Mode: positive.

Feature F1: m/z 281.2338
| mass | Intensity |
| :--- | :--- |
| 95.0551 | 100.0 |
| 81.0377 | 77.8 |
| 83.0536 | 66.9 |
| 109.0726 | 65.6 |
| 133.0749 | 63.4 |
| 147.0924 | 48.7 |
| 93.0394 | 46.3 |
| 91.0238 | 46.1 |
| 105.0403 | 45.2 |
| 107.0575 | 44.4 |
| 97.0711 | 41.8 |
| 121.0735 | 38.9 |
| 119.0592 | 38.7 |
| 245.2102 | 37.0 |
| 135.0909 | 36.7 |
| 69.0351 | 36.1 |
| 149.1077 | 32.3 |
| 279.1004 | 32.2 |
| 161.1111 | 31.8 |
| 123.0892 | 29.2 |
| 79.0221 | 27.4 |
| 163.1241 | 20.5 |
Low-mass fragments fit 149.1077 C9H13N2+, 135.0909 C8H11N2+. tR 363 s.

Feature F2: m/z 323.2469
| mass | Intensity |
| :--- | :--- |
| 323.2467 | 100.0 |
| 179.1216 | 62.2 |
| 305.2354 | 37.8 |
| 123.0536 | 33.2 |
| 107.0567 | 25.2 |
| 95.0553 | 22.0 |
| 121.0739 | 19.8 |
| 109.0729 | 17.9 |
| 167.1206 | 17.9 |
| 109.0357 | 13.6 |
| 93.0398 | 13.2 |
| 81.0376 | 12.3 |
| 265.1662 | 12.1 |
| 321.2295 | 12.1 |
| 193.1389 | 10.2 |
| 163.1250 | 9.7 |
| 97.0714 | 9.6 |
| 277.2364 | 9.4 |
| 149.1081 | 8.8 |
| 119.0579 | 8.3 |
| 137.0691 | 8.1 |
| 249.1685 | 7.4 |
Mass differences fit H2O to 305.2354. tR 364 s.

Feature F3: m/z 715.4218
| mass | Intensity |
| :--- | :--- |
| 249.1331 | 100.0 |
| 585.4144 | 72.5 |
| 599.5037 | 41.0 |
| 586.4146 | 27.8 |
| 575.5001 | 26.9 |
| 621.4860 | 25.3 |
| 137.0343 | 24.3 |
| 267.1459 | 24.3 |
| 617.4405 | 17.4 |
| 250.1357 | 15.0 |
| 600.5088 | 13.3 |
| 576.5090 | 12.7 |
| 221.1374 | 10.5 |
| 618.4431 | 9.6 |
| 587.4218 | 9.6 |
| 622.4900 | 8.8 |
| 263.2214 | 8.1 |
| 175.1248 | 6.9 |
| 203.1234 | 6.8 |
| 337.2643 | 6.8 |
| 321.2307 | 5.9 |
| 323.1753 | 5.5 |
Tentative composition C37H64O11P+. Another ion of the same compound would help confirm this. (p = 0.67). tR 371 s.
Annotated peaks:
- 249.1331 = C11H21O6+
- 263.2214 = C14H31O4+
- 323.1753 = C18H28O3P+
- 586.4146 = C36H59O4P+•
- 617.4405 = C37H61O7+

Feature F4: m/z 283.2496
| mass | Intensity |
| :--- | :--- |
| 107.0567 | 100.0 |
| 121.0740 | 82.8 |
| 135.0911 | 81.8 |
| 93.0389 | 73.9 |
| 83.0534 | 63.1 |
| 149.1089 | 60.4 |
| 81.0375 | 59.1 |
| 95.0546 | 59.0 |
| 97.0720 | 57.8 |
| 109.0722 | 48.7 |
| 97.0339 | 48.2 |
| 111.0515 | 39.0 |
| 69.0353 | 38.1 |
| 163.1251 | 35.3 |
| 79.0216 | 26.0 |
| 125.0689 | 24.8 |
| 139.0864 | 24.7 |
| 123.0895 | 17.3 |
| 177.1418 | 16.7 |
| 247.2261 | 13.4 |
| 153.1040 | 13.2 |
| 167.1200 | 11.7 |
Not annotated. tR 377 s.

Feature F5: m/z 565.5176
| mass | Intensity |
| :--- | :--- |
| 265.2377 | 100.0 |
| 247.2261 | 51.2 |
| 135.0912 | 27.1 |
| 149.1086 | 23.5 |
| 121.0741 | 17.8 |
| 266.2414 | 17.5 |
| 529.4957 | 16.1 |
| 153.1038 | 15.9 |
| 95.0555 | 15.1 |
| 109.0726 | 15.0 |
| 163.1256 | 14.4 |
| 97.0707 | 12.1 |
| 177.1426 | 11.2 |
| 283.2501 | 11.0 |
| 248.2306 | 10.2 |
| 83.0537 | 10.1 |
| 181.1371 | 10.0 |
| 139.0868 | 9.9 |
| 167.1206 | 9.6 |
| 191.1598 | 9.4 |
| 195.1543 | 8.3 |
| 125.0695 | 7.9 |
Mass differences fit 2 H2O to 529.4957. Low-mass fragments fit 139.0868 C7H11N2O+, 135.0912 C8H11N2+. tR 378 s.

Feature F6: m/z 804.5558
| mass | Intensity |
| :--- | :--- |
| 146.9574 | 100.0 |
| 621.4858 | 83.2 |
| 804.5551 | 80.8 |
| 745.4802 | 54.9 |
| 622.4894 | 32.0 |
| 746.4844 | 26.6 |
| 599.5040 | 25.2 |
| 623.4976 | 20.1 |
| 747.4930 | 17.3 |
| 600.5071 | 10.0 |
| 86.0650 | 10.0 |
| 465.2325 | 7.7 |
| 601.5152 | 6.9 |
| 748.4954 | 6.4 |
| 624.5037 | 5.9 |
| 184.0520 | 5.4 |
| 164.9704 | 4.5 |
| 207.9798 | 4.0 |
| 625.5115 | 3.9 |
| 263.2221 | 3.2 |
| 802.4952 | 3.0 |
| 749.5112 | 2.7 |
Tentative composition C44H80NNaO8P+. A better scan would help confirm this. (p = 0.69). tR 378 s.
Annotated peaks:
- 164.9704 = C5H3NaO3P+
- 601.5152 = C37H70NaO4+
- 745.4802 = C41H71NaO8P+
- 747.4930 = C41H73NaO8P+
- 804.5551 = C44H80NNaO8P+ precursor

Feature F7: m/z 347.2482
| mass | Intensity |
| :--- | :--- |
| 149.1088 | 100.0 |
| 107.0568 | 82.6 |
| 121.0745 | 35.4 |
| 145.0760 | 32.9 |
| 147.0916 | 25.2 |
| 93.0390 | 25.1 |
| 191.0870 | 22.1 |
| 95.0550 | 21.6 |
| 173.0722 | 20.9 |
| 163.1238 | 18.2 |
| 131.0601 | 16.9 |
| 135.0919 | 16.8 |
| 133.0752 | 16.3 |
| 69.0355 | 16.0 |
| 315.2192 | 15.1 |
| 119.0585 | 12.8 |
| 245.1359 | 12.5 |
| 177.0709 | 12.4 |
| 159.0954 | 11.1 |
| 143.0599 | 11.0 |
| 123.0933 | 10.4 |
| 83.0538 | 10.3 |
Low-mass fragments fit 147.0916 C9H11N2+, 145.0760 C9H9N2+, 143.0599 C9H7N2+, 135.0919 C8H11N2+, 133.0752 C8H9N2+, 131.0601 C8H7N2+. tR 378 s.

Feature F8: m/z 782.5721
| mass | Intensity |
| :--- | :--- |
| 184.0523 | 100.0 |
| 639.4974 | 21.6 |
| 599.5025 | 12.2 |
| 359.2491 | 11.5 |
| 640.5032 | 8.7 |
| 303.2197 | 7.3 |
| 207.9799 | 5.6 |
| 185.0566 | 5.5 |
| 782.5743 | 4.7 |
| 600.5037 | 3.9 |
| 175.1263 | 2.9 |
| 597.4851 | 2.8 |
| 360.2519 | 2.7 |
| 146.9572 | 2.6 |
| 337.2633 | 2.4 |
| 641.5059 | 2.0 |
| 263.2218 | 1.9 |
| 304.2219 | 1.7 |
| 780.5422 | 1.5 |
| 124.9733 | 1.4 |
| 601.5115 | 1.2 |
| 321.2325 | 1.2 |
Tentative composition C44H81NO8P+. (p = 0.68). tR 384 s.
Annotated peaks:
- 599.5025 = C39H67O4+
- 782.5743 = C44H81NO8P+ precursor

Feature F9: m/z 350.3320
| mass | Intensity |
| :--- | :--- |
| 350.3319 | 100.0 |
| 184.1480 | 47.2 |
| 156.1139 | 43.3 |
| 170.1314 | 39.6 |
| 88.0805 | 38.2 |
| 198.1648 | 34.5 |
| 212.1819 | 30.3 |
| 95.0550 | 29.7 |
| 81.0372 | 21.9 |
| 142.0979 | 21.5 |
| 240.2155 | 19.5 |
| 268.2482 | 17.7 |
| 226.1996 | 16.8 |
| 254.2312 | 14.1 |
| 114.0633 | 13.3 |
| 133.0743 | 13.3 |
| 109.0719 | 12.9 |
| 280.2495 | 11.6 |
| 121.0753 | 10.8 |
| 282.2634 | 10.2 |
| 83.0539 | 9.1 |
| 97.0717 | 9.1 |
Low-mass fragments fit 121.0753 C7H9N2+. tR 384 s.

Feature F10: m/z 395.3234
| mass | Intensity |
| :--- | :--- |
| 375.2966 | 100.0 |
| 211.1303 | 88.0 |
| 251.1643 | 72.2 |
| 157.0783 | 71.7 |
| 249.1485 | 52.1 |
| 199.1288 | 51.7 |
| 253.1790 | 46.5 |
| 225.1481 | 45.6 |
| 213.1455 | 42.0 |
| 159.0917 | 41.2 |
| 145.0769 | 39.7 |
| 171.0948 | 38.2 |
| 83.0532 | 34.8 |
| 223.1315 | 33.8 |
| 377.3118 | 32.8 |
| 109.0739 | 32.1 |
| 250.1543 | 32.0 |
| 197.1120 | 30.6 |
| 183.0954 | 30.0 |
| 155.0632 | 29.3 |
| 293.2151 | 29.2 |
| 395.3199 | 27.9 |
Mass differences fit H2O to 377.3118. Low-mass fragments fit 159.0917 C10H11N2+. tR 391 s.

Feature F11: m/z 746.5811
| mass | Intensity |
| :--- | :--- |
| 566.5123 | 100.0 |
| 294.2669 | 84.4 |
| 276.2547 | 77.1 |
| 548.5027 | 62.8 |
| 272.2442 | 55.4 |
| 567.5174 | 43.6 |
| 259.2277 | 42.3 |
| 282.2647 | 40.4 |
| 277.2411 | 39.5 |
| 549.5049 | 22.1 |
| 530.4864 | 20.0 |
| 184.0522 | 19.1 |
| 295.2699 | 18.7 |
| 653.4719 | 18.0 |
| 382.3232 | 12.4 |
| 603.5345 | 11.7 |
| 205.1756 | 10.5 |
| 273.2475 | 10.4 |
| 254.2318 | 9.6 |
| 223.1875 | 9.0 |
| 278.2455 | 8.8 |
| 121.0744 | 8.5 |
A weak lead: HexCer 35:1;O4, C41H79NO10, [M+H]+. (p = 0.51). tR 392 s.
Annotated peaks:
- 184.0522 = C12H8O2+•
- 259.2277 = C15H31O3+
- 276.2547 = C15H34NO3+
- 277.2411 = C18H31NO+•
- 382.3232 = C27H42O+•
- 548.5027 = C35H66NO3+
- 566.5123 = C35H68NO4+
- 603.5345 = C39H71O4+

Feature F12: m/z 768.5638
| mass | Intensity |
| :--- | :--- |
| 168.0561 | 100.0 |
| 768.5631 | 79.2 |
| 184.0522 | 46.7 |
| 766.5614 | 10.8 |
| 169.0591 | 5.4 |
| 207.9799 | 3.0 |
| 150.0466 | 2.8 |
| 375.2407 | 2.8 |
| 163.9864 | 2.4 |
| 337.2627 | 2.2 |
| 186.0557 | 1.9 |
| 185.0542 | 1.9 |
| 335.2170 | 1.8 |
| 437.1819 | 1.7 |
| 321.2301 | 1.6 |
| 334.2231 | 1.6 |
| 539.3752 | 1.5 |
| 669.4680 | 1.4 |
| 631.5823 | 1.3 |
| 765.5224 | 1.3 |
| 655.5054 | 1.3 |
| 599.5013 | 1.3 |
Tentative composition C43H78NO10+. A better scan would help confirm this. (p = 0.72). tR 393 s.
Annotated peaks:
- 168.0561 = C12H8O+•
- 184.0522 = C12H8O2+•
- 768.5631 = C43H78NO10+ precursor

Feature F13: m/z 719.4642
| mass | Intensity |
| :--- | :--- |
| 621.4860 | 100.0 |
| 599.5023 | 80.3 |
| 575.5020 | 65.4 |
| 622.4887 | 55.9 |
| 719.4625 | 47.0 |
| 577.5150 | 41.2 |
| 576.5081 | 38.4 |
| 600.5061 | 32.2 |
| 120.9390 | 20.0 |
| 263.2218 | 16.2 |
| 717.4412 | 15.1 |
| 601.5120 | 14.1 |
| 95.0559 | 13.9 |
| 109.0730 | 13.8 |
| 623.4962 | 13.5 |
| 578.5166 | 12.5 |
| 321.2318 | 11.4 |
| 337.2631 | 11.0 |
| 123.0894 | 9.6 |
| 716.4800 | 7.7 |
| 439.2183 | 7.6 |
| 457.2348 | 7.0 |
Tentative composition C39H69NaO8P+. A better scan would help confirm this. tR 397 s.

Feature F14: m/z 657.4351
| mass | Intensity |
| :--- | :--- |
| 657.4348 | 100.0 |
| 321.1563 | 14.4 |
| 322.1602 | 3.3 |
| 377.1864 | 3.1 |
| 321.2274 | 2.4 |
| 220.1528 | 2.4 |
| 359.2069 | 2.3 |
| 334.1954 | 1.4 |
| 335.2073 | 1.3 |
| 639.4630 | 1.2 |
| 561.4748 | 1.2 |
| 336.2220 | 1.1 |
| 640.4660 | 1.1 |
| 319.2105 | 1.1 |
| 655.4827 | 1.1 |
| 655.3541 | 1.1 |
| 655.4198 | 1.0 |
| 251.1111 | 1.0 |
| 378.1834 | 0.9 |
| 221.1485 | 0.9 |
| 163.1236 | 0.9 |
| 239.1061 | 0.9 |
Tentative composition C35H57N6O6+. (p = 0.69). tR 404 s.
Annotated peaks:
- 163.1236 = C10H15N2+
- 239.1061 = C16H15O2+
- 321.1563 = C15H21N4O4+
- 335.2073 = C17H27N4O3+
- 359.2069 = C19H27N4O3+
- 657.4348 = C35H57N6O6+ precursor

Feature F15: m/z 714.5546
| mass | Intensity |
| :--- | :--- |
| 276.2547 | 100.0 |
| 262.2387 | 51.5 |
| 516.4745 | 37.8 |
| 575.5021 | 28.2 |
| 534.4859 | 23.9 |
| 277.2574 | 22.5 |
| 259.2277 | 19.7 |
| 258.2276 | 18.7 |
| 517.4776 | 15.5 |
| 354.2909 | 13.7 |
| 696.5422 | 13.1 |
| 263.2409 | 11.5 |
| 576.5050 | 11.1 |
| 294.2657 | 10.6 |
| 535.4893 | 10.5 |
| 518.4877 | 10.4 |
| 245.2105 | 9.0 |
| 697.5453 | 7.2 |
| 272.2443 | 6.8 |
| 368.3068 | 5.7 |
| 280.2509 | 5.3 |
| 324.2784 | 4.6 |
A weak lead: HexCer 34:2;O3, C40H75NO9, [M+H]+. (p = 0.68). tR 413 s.
Annotated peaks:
- 245.2105 = C14H29O3+
- 259.2277 = C15H31O3+
- 262.2387 = C14H32NO3+
- 276.2547 = C15H34NO3+
- 354.2909 = C25H38O+•
- 534.4859 = C34H64NO3+
- 575.5021 = C37H67O4+
- 696.5422 = C40H74NO8+

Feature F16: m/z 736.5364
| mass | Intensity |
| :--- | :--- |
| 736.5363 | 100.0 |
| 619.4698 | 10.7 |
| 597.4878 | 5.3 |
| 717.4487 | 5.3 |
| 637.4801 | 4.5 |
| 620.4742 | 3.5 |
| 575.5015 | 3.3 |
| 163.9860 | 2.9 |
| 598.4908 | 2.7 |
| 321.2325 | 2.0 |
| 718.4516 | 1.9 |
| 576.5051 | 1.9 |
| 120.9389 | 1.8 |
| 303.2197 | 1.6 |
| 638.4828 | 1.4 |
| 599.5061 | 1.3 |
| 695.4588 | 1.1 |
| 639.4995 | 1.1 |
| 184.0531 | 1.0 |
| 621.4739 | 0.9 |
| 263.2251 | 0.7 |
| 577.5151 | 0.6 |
A weak lead: HexCer 34:2;O3, C40H75NO9, [M+Na]+. Another ion of the same compound would help confirm this. (p = 0.70). tR 415 s.
Annotated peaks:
- 303.2197 = C19H29NO2+•
- 577.5151 = C35H70NaO4+
- 598.4908 = C37H67NaO4+•
- 599.5061 = C39H67O4+
- 736.5363 = C40H75NNaO9+ precursor

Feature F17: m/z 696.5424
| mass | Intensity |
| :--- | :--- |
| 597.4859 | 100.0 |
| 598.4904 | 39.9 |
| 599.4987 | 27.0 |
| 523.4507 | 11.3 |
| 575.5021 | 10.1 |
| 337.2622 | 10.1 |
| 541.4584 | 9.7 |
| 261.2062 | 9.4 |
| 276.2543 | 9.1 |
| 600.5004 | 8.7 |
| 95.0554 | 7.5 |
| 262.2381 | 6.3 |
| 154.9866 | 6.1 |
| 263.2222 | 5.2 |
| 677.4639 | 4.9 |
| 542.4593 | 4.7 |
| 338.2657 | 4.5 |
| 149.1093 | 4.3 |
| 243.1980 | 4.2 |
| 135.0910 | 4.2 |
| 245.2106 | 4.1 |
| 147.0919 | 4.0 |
Tentative composition C40H74NO8+. Another ion of the same compound would help confirm this. (p = 0.71). tR 416 s.
Annotated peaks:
- 245.2106 = C14H29O3+
- 261.2062 = C14H29O4+
- 262.2381 = C14H32NO3+
- 263.2222 = C14H31O4+
- 276.2543 = C15H34NO3+
- 337.2622 = C20H35NO3+•
- 575.5021 = C37H67O4+
- 597.4859 = C39H65O4+

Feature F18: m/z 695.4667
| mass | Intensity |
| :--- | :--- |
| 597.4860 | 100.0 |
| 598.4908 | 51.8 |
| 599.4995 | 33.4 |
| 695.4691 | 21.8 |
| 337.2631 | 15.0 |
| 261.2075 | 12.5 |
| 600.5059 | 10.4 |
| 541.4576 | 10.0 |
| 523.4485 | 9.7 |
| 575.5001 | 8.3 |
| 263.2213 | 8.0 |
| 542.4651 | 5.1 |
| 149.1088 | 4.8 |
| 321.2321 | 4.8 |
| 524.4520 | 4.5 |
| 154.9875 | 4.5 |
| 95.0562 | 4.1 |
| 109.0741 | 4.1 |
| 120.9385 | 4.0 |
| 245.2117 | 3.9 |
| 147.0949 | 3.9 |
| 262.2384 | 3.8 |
Probably PA 36:5, C39H67O8P, as [M+H]+. A better scan would help confirm this. (p = 0.70). tR 417 s.
Annotated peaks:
- 261.2075 = C14H29O4+
- 263.2213 = C14H31O4+
- 597.4860 = C39H65O4+
- 695.4691 = C39H68O8P+ precursor

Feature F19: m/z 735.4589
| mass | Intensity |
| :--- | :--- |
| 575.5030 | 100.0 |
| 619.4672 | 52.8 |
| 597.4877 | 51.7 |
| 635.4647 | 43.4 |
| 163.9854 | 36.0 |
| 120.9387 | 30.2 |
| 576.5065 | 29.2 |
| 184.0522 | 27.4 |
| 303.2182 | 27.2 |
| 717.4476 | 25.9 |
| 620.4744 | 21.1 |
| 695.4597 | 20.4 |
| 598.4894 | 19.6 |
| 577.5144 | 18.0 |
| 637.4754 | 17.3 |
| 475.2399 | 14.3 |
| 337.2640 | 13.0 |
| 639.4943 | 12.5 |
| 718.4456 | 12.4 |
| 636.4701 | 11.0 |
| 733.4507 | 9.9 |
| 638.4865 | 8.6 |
Tentative composition C39H69NaO9P+. A better scan would help confirm this. (p = 0.75). tR 422 s.
Annotated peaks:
- 184.0522 = C12H8O2+•
- 303.2182 = C16H31O5+
- 597.4877 = C37H66NaO4+
- 639.4943 = C39H68NaO5+
- 717.4476 = C39H67NaO8P+

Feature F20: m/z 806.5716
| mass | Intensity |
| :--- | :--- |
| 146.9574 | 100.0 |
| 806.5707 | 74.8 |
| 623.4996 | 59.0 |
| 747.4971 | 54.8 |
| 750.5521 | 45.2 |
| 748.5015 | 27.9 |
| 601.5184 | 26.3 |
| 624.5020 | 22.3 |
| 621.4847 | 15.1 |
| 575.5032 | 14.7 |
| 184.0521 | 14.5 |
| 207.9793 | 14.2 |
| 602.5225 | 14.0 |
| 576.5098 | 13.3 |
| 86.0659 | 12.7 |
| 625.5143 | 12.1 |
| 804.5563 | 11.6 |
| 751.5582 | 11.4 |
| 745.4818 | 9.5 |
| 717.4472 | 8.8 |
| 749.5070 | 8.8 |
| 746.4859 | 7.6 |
Tentative composition C46H81NO8P+. (p = 0.67). tR 423 s.
Annotated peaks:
- 575.5032 = C37H67O4+
- 576.5098 = C33H71NO4P+
- 601.5184 = C39H69O4+
- 623.4996 = C34H72O7P+
- 747.4971 = C43H72O8P+
- 748.5015 = C43H73O8P+•
- 750.5521 = C44H79O7P+•
- 806.5707 = C46H81NO8P+ precursor

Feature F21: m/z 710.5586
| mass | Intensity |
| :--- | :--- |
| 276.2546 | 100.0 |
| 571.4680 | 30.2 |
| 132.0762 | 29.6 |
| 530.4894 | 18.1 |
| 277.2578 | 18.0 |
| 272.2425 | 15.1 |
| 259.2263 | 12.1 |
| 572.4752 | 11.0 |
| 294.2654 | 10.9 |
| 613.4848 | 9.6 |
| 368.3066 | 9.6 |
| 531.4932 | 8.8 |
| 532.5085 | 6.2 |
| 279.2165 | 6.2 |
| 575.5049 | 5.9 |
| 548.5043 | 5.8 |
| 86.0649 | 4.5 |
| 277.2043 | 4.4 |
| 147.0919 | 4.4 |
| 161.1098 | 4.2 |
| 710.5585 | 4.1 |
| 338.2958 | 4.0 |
Probably HexCer 35:3;O2, C41H75NO8, as [M+H]+. A better scan would help confirm this. (p = 0.74). tR 428 s.
Annotated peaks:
- 259.2263 = C15H31O3+
- 276.2546 = C15H34NO3+
- 279.2165 = C14H31O5+
- 532.5085 = C35H66NO2+
- 548.5043 = C35H66NO3+
- 575.5049 = C37H67O4+
- 613.4848 = C39H65O5+
- 710.5585 = C41H76NO8+ precursor

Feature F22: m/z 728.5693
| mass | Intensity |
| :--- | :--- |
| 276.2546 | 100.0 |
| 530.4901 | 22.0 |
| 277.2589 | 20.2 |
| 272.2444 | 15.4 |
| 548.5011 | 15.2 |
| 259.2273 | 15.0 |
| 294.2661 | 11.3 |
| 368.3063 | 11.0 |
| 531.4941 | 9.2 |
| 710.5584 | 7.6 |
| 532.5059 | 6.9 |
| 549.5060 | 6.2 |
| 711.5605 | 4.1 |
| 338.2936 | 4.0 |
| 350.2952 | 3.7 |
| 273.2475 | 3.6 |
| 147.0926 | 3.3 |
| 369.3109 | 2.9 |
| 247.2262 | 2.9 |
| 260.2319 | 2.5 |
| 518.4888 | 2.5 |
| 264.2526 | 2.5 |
Probably HexCer 35:2;O3, C41H77NO9, as [M+H]+. A better scan would help confirm this. (p = 0.70). tR 429 s.
Annotated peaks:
- 259.2273 = C15H31O3+
- 276.2546 = C15H34NO3+
- 368.3063 = C26H40O+•
- 532.5059 = C35H66NO2+
- 548.5011 = C35H66NO3+
- 710.5584 = C41H76NO8+

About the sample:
Species: Chlorophyllum rachodes
Acquired on: impact HD
Setting: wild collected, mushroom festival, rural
Extract: methanol
Material: mushroom fruiting body tissue
Dataset: Mount Pisgah Mushrooms 2019 Samples
